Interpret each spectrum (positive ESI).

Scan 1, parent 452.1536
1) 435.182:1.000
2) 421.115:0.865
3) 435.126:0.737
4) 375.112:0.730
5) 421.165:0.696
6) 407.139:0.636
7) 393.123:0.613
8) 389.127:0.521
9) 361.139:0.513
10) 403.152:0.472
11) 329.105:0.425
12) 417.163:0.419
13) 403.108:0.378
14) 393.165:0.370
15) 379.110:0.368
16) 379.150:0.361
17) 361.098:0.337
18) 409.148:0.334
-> Losses from the precursor: NH3 to 435.126, HNCO to 409.148. Eluted at 226 s.

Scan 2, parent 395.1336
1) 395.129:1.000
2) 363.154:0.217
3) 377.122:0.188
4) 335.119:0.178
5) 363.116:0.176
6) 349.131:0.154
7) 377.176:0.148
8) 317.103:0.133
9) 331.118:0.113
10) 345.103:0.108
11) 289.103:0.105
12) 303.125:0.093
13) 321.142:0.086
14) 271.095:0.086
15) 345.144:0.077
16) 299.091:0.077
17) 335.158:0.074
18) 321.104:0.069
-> Losses from the precursor: H2O to 377.122. Eluted at 242 s.

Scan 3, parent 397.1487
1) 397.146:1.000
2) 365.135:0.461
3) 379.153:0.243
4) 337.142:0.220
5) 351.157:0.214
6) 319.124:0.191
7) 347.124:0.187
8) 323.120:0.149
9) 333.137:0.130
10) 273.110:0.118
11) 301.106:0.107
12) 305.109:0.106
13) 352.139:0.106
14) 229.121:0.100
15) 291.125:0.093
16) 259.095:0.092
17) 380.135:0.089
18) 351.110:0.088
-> Best ion formula, uncertain: C19H25O9+. Another ion of the same compound would help confirm this. Eluted at 239 s.

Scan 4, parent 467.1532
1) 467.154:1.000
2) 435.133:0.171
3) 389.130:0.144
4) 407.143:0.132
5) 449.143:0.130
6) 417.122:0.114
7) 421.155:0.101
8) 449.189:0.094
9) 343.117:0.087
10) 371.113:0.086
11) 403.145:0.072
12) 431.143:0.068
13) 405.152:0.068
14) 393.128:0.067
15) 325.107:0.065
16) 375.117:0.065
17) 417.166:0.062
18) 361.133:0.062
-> Best ion formula, uncertain: C22H27O11+. A better scan would help confirm this. Eluted at 243 s.

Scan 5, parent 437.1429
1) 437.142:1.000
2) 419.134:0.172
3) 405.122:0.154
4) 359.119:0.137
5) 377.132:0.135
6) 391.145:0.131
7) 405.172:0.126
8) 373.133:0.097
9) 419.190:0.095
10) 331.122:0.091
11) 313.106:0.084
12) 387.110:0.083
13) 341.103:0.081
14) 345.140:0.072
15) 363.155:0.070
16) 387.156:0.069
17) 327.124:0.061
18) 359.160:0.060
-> Composition C21H25O10+; not identified further. A better scan would help confirm this. Eluted at 240 s.

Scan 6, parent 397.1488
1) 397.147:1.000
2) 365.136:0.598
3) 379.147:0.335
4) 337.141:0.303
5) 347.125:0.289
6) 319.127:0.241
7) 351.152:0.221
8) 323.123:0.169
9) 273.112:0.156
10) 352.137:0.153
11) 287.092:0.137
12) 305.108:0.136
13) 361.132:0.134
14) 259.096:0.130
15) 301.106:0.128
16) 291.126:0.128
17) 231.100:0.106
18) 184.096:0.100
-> Best ion formula, uncertain: C19H25O9+. Another ion of the same compound would help confirm this. Eluted at 241 s.

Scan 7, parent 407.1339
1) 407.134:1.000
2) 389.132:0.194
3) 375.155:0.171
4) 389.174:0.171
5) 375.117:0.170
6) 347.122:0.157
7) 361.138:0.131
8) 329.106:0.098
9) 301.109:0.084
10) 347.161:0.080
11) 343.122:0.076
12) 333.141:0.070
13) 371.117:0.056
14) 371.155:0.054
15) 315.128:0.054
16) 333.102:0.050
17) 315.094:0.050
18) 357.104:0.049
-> Best ion formula, uncertain: C20H23O9+. A better scan would help confirm this. Eluted at 224 s.

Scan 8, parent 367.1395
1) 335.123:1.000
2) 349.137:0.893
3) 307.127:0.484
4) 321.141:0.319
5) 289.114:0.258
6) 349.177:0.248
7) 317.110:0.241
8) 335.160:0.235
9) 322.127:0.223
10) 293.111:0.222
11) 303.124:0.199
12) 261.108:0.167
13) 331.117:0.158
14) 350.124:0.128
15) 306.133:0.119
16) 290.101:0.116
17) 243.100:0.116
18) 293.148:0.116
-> Best ion formula, uncertain: C18H23O8+. A better scan would help confirm this. Eluted at 223 s.

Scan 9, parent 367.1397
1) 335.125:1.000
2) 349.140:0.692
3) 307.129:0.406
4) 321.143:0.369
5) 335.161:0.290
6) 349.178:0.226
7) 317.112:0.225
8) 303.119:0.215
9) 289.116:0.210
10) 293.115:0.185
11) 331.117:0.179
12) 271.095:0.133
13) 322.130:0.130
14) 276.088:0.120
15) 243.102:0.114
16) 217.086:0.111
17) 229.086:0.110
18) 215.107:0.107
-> Best ion formula, uncertain: C18H23O8+. A better scan would help confirm this. Eluted at 232 s.

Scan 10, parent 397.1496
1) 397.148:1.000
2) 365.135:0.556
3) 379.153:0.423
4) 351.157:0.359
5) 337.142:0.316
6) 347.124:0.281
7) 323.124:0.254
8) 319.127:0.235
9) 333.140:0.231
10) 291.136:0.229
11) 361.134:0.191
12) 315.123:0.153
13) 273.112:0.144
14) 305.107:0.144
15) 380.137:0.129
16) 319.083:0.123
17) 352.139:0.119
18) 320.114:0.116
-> Likely metal adduct ion. Eluted at 226 s.

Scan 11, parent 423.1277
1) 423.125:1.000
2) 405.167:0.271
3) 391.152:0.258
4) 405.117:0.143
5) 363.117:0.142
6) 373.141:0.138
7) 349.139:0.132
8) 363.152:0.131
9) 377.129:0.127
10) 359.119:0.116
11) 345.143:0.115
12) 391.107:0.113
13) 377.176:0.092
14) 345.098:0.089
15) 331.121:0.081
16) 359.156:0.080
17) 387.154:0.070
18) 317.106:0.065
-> Losses from the precursor: H2O to 405.117. Eluted at 220 s.

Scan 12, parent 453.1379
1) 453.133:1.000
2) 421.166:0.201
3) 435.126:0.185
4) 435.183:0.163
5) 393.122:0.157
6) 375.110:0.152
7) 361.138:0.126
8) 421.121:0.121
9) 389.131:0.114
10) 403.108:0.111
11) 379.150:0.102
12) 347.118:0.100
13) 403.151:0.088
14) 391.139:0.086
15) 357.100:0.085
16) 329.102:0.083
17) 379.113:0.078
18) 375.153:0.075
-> Losses from the precursor: H2O to 435.126. Eluted at 221 s.

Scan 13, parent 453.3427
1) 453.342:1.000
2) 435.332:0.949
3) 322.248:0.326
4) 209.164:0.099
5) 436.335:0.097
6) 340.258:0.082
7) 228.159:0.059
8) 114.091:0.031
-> Tentatively O=C1CCCCCNC(=O)CCCCCNC(=O)CCCCCNC(=O)CCCCCN1 (C24H44N4O4, [M+H]+). Eluted at 237 s.
Peak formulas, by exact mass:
453.342: C24H45N4O4+ (precursor)
435.332: C24H43N4O3+
340.258: C18H34N3O3+
322.248: C18H32N3O2+
228.159: C12H22NO3+
209.164: C12H21N2O+
Chance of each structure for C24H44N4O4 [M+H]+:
O=C1CCCCCNC(=O)CCCCCNC(=O)CCCCCNC(=O)CCCCCN1 65%
not listed 35%

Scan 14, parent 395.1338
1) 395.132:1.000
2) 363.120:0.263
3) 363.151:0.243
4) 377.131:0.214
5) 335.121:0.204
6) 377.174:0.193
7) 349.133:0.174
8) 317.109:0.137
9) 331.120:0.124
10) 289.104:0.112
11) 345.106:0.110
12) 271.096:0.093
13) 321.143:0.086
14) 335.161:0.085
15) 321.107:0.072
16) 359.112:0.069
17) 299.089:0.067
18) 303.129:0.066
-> Composition C19H23O9+; not identified further. A better scan would help confirm this. Eluted at 228 s.

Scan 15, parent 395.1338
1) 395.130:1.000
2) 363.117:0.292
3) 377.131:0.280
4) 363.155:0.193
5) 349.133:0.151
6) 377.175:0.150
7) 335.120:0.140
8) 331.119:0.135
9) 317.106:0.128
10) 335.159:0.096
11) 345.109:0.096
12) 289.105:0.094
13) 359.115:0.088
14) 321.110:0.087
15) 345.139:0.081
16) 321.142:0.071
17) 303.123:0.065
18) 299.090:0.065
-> Best ion formula, uncertain: C19H23O9+. A better scan would help confirm this. Eluted at 231 s.

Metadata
Source given for the study: environmental samples
Instrument: Q Exactive
Setting: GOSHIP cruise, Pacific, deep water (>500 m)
Material: deep seawater dissolved organic matter
Project: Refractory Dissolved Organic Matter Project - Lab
Tags: dissolved organic matter
